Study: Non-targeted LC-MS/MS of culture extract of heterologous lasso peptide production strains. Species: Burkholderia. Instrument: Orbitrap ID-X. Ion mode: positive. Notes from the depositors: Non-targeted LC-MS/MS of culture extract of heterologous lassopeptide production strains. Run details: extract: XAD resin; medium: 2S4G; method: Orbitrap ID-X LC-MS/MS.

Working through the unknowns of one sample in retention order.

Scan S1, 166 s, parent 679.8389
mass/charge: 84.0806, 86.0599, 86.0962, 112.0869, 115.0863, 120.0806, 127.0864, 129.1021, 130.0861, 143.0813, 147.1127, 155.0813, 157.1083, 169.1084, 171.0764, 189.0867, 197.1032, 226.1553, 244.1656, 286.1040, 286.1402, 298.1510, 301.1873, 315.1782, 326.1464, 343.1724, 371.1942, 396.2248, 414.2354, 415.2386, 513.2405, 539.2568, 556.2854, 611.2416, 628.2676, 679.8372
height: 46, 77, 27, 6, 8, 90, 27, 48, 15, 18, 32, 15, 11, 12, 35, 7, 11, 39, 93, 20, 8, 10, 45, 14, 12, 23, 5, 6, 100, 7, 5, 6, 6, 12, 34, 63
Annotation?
Fragments with one fitting formula: 171.0764 C7H11N2O3+, 169.1084 C7H13N4O+, 157.1083 C6H13N4O+, 147.1127 C6H15N2O2+, 143.0813 C6H11N2O2+, 130.0861 C6H12NO2+, 129.1021 C6H13N2O+, 120.0806 C8H10N+, 115.0863 C5H11N2O+, 112.0869 C5H10N3+, 86.0962 C5H12N+, 86.0599 C4H8NO+, 84.0806 C5H10N+.

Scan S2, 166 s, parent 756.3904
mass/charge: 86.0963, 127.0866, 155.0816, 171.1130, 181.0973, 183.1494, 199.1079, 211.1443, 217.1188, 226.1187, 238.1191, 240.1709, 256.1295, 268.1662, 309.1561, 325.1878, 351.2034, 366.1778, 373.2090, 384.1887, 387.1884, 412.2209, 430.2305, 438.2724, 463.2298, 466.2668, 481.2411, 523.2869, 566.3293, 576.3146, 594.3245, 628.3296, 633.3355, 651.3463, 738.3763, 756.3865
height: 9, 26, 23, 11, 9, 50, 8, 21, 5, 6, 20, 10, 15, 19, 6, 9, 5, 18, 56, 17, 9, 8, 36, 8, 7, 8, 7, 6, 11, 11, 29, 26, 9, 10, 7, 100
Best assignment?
Fragments with one fitting formula: 171.1130 C8H15N2O2+, 86.0963 C5H12N+.

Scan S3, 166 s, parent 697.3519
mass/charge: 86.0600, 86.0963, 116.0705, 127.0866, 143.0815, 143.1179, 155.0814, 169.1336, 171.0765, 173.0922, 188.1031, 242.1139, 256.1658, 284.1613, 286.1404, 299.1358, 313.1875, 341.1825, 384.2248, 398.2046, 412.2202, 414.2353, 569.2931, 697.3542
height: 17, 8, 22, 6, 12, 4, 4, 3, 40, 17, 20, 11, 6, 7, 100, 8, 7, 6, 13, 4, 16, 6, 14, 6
label: C4H8NO+, C5H12N+, C5H10NO2+, -, C6H11N2O2+, -, -, -, C7H11N2O3+, C7H13N2O3+, C7H14N3O3+, C10H16N3O4+, C12H22N3O3+, -, -, -, -, -, C17H30N5O5+, -, C18H30N5O6+, -, C25H41N6O9+, C30H49N8O11+ (precursor)
Which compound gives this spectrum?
Tentatively CC(C)CC(NC(=O)CNC(=O)C1CC(O)CN1C(=O)C(C)NC(=O)CN)C(=O)N1CC(O)CC1C(=O)NCC(=O)N1CCCC1C(=O)O or a related isomer (C30H48N8O11, [M+H]+).
Structure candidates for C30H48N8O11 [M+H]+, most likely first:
CC(C)CC(NC(=O)CNC(=O)C1CC(O)CN1C(=O)C(C)NC(=O)CN)C(=O)N1CC(O)CC1C(=O)NCC(=O)N1CCCC1C(=O)O: 0.11
something else: 0.89
